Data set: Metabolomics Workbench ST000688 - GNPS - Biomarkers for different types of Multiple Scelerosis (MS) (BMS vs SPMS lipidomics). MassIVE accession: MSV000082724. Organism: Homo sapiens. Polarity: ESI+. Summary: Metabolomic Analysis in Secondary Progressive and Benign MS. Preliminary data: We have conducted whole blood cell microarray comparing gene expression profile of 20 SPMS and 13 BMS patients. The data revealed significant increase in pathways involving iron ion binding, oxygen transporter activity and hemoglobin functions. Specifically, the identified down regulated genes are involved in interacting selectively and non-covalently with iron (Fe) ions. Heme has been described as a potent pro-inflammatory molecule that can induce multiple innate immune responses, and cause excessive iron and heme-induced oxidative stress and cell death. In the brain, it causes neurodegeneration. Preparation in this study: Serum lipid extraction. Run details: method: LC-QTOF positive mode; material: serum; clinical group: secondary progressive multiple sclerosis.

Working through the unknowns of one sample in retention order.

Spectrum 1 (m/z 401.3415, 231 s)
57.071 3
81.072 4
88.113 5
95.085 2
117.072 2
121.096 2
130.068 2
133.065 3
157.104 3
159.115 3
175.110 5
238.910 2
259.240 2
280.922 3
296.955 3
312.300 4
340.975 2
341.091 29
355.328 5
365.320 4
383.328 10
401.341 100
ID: Likely formula C27H44O2 ([M+H]+, ion C27H45O2+).

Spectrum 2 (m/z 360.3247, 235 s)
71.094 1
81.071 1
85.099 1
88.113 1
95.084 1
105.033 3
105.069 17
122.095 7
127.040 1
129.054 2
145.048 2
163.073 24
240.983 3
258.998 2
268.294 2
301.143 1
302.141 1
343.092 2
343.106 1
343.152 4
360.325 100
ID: Composition C24H42NO+; not identified further.

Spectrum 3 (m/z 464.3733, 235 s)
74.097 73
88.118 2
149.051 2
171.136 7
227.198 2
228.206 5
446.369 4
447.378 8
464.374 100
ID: Tentative composition C28H50NO4+. A better scan would help confirm this. Estimated probability 0.76.
Peak formulas, by exact mass: 464.374: C28H50NO4+ (precursor); 171.136: C10H19O2+; 74.097: C4H12N+

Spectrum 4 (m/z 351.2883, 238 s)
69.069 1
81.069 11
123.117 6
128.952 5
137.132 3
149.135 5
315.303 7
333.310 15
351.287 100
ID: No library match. No formula scored well. Small ions: 137.132 C10H17+, 123.117 C9H15+, 81.069 C6H9+, 69.069 C5H9+.

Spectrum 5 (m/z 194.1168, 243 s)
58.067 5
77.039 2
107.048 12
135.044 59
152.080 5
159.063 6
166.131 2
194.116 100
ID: Tentatively (4-carboxyphenyl)methyl-trimethylazanium, C[N+](C)(C)Cc1ccc(C(=O)O)cc1 or a related isomer (C11H16NO2, [M]+). Estimated probability 0.52.
Ranked candidates for C11H16NO2 [M]+: (4-carboxyphenyl)methyl-trimethylazanium, C[N+](C)(C)Cc1ccc(C(=O)O)cc1, p=0.34; (3-carboxyphenyl)methyl-trimethylazanium, C[N+](C)(C)Cc1cccc(C(=O)O)c1, p=0.06; something else, p=0.60
Peak formulas, by exact mass: 194.116: C11H16NO2+ (precursor); 135.044: C8H7O2+ (loss of C3H9N); 107.048: C7H7O+ (loss of C4H9NO)

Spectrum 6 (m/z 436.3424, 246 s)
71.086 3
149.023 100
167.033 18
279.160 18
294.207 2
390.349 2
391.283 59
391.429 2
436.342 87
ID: Likely formula C26H42O4 ([M+NH4]+, ion C26H46NO4+). A better scan would help confirm this. Estimated probability 0.88.
Peak formulas, by exact mass: 436.342: C26H46NO4+ (precursor); 391.283: C24H39O4+ (loss of C2H7N); 279.160: C16H23O4+; 167.033: C8H7O4+; 149.023: C8H5O3+

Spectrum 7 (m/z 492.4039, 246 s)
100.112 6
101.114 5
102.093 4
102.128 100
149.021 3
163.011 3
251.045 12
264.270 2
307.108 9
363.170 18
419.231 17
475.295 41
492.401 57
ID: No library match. No formula scored well. Small ions: 102.128 C6H16N+, 100.112 C6H14N+.

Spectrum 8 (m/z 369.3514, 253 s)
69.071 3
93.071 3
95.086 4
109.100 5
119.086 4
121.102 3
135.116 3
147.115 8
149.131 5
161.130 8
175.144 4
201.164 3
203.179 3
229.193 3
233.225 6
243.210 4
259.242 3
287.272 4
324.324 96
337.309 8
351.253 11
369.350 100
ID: Tentative composition C27H45+.

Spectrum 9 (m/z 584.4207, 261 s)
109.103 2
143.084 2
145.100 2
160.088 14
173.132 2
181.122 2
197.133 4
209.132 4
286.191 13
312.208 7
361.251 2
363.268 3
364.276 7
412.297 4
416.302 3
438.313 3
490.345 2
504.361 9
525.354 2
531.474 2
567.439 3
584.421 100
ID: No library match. Tentative formulas, best first: C38H54N3O2+ 0.26. Small ions: 173.132 C13H17+.

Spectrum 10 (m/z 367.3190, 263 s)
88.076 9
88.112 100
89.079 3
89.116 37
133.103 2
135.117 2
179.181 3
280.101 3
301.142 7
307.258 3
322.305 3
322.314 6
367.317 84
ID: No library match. No formula scored well. Small ions: 88.112 C5H14N+, 88.076 C4H10NO+.

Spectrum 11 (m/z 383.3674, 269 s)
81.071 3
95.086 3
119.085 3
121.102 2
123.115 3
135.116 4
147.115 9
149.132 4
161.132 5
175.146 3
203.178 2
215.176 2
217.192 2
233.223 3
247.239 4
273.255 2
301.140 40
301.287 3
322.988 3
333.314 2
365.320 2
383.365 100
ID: Tentative composition C28H47+. A better scan would help confirm this.

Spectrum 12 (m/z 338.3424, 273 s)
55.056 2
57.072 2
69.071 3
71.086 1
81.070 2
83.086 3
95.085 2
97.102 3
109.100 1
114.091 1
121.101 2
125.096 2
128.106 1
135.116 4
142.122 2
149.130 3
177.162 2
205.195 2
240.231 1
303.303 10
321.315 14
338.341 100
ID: Tentatively the lipid FA 22:1 amide (C22H43NO, [M+H]+). Estimated probability 0.51.
Peak formulas, by exact mass: 338.341: C22H44NO+ (precursor); 321.315: C22H41O+ (loss of NH3); 303.303: C22H39+ (loss of H2O + NH3); 240.231: C15H30NO+ (loss of C7H14); 177.162: C13H21+; 142.122: C8H16NO+; 135.116: C10H15+; 128.106: C7H14NO+; 125.096: C8H13O+; 121.101: C9H13+; 114.091: C6H12NO+; 109.100: C8H13+; 97.102: C7H13+; 95.085: C7H11+; 83.086: C6H11+; 81.070: C6H9+; 71.086: C5H11+

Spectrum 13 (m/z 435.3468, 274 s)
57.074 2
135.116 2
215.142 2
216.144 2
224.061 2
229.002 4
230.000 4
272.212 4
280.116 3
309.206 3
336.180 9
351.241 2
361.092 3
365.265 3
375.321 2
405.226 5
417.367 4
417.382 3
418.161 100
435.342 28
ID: Tentative composition C27H47O4+. A better scan would help confirm this. Much of the strong signal is not assigned to this ion.

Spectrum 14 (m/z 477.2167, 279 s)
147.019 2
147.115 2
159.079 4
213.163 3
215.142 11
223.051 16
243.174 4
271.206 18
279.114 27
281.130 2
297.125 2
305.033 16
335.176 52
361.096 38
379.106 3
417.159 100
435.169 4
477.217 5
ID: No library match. Tentative formulas, best first: C31H29N2O3+ 0.08.

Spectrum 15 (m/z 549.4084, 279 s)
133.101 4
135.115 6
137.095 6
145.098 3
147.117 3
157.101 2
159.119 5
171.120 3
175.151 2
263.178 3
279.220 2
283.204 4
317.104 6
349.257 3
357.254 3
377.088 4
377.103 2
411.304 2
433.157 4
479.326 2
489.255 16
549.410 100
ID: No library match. No formula scored well. Small ions: 157.101 C12H13+, 147.117 C11H15+, 133.101 C10H13+.

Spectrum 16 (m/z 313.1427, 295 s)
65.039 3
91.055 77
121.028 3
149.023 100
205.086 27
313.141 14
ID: Tentatively Benzyl butyl phthalate, CCCCOC(=O)c1ccccc1C(=O)OCc1ccccc1 or a related isomer (C19H20O4, [M+H]+). Estimated probability 0.58.
Ranked candidates for C19H20O4 [M+H]+: Benzyl butyl phthalate, CCCCOC(=O)c1ccccc1C(=O)OCc1ccccc1, p=0.58; something else, p=0.42
Peak formulas, by exact mass: 313.141: C19H21O4+ (precursor); 205.086: C12H13O3+; 149.023: C8H5O3+; 91.055: C7H7+

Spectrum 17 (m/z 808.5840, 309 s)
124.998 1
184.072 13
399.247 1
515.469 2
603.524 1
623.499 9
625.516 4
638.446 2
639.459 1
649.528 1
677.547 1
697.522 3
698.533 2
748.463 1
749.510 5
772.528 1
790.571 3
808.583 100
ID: Tentatively the lipid PC 38:5 (C46H82NO8P, [M+H]+). Estimated probability 0.66.
Peak formulas, by exact mass: 808.583: C46H83NO8P+ (precursor); 790.571: C46H81NO7P+ (loss of H2O); 749.510: C43H74O8P+ (loss of C3H9N); 649.528: C40H74O4P+; 399.247: C18H40O7P+; 184.072: C5H15NO4P+

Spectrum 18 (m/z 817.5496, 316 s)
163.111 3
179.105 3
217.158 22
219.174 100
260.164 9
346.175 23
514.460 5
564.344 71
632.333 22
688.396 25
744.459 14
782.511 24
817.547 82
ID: Likely formula C48H69N3O7 ([M+NH4]+, ion C48H73N4O7+). Estimated probability 0.74.
Ranked candidates for C48H69N3O7 [M+NH4]+: CC(C)(C)c1cc(Cn2c(=O)n(Cc3cc(C(C)(C)C)c(O)c(C(C)(C)C)c3)c(=O)n(C(O)c3cc(C(C)(C)C)c(O)c(C(C)(C)C)c3)c2=O)cc(C(C)(C)C)c1O (in silico), p=0.12; CC(C)(C)c1cc(Cn2c(=O)n(Cc3cc(C(C)(C)C)c(O)c(C(C)(C)C)c3)c(=O)n(Cc3cc(C(C)(C)C)c(O)c(C(C)(C)CO)c3)c2=O)cc(C(C)(C)C)c1O (in silico), p=0.04; something else, p=0.84
Peak formulas, by exact mass: 817.547: C48H73N4O7+ (precursor); 782.511: C48H68N3O6+ (loss of H2O + NH3); 744.459: C44H62N3O7+ (loss of C4H11N); 688.396: C40H54N3O7+; 632.333: C36H46N3O7+; 564.344: C33H46N3O5+; 346.175: C18H24N3O4+; 260.164: C16H22NO2+; 219.174: C15H23O+; 217.158: C15H21O+

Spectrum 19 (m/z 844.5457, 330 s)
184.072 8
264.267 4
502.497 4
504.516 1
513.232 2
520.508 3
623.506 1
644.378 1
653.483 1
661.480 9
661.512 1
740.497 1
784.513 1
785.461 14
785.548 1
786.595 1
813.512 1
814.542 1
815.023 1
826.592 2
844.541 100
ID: Tentative composition C46H80NNaO9P+. Estimated probability 0.83.
Peak formulas, by exact mass: 844.541: C46H80NNaO9P+ (precursor); 504.516: C34H66NO+

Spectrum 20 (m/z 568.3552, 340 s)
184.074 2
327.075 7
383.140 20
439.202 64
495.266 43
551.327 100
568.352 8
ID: Likely formula C34H47O4P ([M+NH4]+, ion C34H51NO4P+). Estimated probability 0.90.
Ranked candidates for C34H47O4P [M+NH4]+: bis(2,4-ditert-butylphenyl) phenyl phosphate, CC(C)(C)c1ccc(OP(=O)(Oc2ccccc2)Oc2ccc(C(C)(C)C)cc2C(C)(C)C)c(C(C)(C)C)c1, p=0.22; CC(C)(C)c1ccc(OP(=O)(Oc2ccc(C(C)(C)C)cc2)Oc2ccc(C(C)(C)C)cc2C(C)(C)C)cc1 (in silico), p=0.12; something else, p=0.66
Peak formulas, by exact mass: 568.352: C34H51NO4P+ (precursor); 551.327: C34H48O4P+ (loss of NH3); 495.266: C30H40O4P+ (loss of C4H11N); 439.202: C26H32O4P+; 383.140: C22H24O4P+; 327.075: C18H16O4P+

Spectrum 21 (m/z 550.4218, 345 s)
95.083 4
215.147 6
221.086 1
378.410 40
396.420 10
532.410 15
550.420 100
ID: Likely formula C29H60NO6P ([M+H]+, ion C29H61NO6P+). Estimated probability 0.76.
Peak formulas, by exact mass: 550.420: C29H61NO6P+ (precursor); 532.410: C29H59NO5P+ (loss of H2O); 396.420: C26H54NO+; 378.410: C26H52N+

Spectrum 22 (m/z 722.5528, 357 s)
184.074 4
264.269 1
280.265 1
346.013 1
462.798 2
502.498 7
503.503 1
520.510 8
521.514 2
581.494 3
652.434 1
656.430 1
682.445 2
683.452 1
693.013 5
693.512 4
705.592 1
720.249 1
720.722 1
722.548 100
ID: Tentatively the lipid PC O-34:4 (C42H78NO7P, [M+H-H2O]+). A better scan would help confirm this. Estimated probability 0.66.
Peak formulas, by exact mass: 722.548: C42H77NO6P+ (precursor); 693.512: C40H72NO6P+•; 581.494: C39H65O3+; 520.510: C34H66NO2+; 502.498: C34H64NO+; 264.269: C18H34N+; 184.074: C5H15NO4P+
